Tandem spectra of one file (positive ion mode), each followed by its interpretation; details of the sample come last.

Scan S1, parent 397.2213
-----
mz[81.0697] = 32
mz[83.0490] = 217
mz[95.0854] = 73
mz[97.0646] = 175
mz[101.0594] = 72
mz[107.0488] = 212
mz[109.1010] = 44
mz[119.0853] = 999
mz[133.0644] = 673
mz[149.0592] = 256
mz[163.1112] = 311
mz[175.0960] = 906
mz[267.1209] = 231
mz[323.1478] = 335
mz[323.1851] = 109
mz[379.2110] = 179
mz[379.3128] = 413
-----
Best ion formula, uncertain: C21H33O7+. Confidence 0.61. Observed at 5.0 min.
Assigned peaks: 379.2110 C21H31O6+ (H2O lost); 323.1851 C18H27O5+ (C3H6O2 lost); 323.1478 C17H23O6+ (C4H10O lost); 267.1209 C14H19O5+; 175.0960 C8H15O4+; 163.1112 C11H15O+; 149.0592 C9H9O2+; 133.0644 C9H9O+; 119.0853 C9H11+; 109.1010 C8H13+; 107.0488 C7H7O+; 101.0594 C5H9O2+; 97.0646 C6H9O+; 95.0854 C7H11+; 83.0490 C5H7O+

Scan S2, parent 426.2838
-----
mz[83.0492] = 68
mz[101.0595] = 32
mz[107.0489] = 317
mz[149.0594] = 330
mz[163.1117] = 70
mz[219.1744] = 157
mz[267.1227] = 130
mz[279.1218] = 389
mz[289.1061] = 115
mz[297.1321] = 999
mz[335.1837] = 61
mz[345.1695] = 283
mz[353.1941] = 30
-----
Ion C23H40NO6+, likely [M+NH4]+ of C23H36O6; structure open. Confidence 0.86. Observed at 5.0 min.
Assigned peaks: 297.1321 C15H21O6+; 267.1227 C14H19O5+; 219.1744 C15H23O+; 163.1117 C11H15O+; 149.0594 C9H9O2+; 107.0489 C7H7O+; 83.0492 C5H7O+
Possible structures for C23H36O6 [M+NH4]+ (probability): CC(C)(C)c1cc(CCC(=O)OCC2(CO)COCOC2)cc(C(C)(C)C)c1O (in silico), p=13%; something else, p=87%

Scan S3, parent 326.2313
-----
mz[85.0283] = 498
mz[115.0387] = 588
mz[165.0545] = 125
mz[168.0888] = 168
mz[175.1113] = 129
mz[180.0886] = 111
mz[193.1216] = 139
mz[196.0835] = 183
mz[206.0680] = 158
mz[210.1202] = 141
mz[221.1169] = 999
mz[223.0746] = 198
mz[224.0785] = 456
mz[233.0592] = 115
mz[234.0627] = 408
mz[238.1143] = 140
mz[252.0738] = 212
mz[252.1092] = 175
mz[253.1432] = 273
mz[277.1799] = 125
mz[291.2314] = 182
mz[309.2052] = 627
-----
Ion C18H32NO4+, likely [M+NH4]+ of C18H28O4; structure open. Some main peaks are unassigned, so the spectrum may be mixed. Observed at 5.2 min.

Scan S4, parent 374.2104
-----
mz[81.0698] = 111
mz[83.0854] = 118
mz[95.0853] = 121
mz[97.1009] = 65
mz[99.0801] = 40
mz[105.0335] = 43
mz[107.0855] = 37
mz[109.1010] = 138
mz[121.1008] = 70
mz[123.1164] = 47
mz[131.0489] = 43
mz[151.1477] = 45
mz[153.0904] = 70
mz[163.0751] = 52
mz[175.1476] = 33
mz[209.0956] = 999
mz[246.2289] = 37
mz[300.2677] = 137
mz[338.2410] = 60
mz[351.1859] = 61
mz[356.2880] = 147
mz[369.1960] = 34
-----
Best ion formula, uncertain: C25H28NO2+. Confidence 0.66. Observed at 5.3 min.
Assigned peaks: 209.0956 C15H13O+; 163.0751 C10H11O2+; 153.0904 C9H13O2+; 151.1477 C11H19+; 131.0489 C9H7O+; 123.1164 C9H15+; 121.1008 C9H13+; 109.1010 C8H13+; 105.0335 C7H5O+; 97.1009 C7H13+; 95.0853 C7H11+; 83.0854 C6H11+; 81.0698 C6H9+

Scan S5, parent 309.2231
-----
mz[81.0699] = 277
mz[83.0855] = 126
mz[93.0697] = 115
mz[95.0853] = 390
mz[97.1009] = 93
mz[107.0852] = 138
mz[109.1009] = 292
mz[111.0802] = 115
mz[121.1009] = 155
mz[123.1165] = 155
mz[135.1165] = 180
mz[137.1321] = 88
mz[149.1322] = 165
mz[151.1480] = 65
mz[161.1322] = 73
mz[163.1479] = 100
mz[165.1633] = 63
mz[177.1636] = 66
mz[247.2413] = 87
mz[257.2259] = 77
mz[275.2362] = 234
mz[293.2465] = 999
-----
Mass differences fit H2S to 275.2362. Small ions: 165.1633 C12H21+, 163.1479 C12H19+, 161.1322 C12H17+, 151.1480 C11H19+, 149.1322 C11H17+, 137.1321 C10H17+, 135.1165 C10H15+, 123.1165 C9H15+, 121.1009 C9H13+, 111.0802 C7H11O+, 109.1009 C8H13+, 107.0852 C8H11+, 97.1009 C7H13+, 95.0853 C7H11+, 93.0697 C7H9+, 83.0855 C6H11+, 81.0699 C6H9+. Observed at 5.5 min.

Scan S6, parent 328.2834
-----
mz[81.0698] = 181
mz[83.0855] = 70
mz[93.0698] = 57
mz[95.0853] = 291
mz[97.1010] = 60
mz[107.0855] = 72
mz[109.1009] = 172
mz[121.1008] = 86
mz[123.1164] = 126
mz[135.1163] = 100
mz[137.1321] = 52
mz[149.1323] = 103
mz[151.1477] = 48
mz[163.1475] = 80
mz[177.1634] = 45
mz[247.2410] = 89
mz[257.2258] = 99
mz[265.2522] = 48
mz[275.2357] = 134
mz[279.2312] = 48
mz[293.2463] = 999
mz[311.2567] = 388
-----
A weak lead: FA 19:2;O, C19H34O3, [M+NH4]+. Confidence 0.51. Observed at 5.5 min.
Assigned peaks: 311.2567 C19H35O3+ (NH3 lost); 293.2463 C19H33O2+ (H2O + NH3 lost); 279.2312 C18H31O2+ (CH7NO lost); 275.2357 C19H31O+ (2 H2O + NH3 lost); 265.2522 C18H33O+ (CH5NO2 lost); 257.2258 C19H29+ (H9NO3 lost); 247.2410 C18H31+ (CH7NO3 lost); 177.1634 C13H21+; 163.1475 C12H19+; 151.1477 C11H19+; 149.1323 C11H17+; 137.1321 C10H17+; 135.1163 C10H15+; 123.1164 C9H15+; 121.1008 C9H13+; 109.1009 C8H13+; 107.0855 C8H11+; 97.1010 C7H13+; 95.0853 C7H11+; 93.0698 C7H9+; 83.0855 C6H11+; 81.0698 C6H9+

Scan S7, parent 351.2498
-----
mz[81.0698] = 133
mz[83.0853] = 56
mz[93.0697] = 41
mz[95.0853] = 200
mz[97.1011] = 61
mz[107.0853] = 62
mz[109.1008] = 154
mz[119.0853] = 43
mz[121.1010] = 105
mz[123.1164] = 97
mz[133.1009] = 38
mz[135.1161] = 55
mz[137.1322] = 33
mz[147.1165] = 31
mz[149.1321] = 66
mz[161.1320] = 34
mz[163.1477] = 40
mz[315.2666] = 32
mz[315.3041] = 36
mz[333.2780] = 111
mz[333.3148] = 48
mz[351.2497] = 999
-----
Best ion formula, uncertain: C19H36NaO4+. This ion alone may not settle the call. Confidence 0.82. Observed at 5.7 min.
Assigned peaks: 351.2497 C19H36NaO4+ (precursor); 163.1477 C12H19+; 161.1320 C12H17+; 149.1321 C11H17+; 147.1165 C11H15+; 137.1322 C10H17+; 135.1161 C10H15+; 133.1009 C10H13+; 123.1164 C9H15+; 121.1010 C9H13+; 119.0853 C9H11+; 109.1008 C8H13+; 107.0853 C8H11+; 97.1011 C7H13+; 95.0853 C7H11+; 93.0697 C7H9+; 83.0853 C6H11+; 81.0698 C6H9+

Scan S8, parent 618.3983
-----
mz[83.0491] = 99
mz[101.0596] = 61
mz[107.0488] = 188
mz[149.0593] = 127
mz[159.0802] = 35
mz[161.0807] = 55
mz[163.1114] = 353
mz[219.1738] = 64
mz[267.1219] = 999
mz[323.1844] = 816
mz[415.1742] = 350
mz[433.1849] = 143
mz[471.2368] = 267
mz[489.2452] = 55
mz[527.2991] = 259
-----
Ion C35H56NO8+, likely [M+NH4]+ of C35H52O8; structure open. Confidence 0.83. Observed at 5.7 min.
Assigned peaks: 489.2452 C27H37O8+; 433.1849 C23H29O8+; 323.1844 C18H27O5+; 267.1219 C14H19O5+; 219.1738 C15H23O+; 163.1114 C11H15O+; 161.0807 C7H13O4+; 149.0593 C9H9O2+; 107.0488 C7H7O+; 101.0596 C5H9O2+; 83.0491 C5H7O+
Possible structures for C35H52O8 [M+NH4]+ (probability): CC(C)(C)c1cc(CCC(=O)OCC(CO)(CO)COC(=O)CCc2cc(C(C)(C)C)c(O)c(C(C)(C)C)c2)ccc1O (in silico), p=16%; something else, p=84%

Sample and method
Species: Homo sapiens
Instrument: Q Exactive
Study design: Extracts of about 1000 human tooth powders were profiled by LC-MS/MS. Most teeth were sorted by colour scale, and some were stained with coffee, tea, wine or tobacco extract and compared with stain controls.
Run details: method: C18 reverse phase, ESI positive, Q Exactive; material: tooth powder; clinical group: no disease reported; extract: methanol-water (1:1)
Study: phase2 1000 teeth
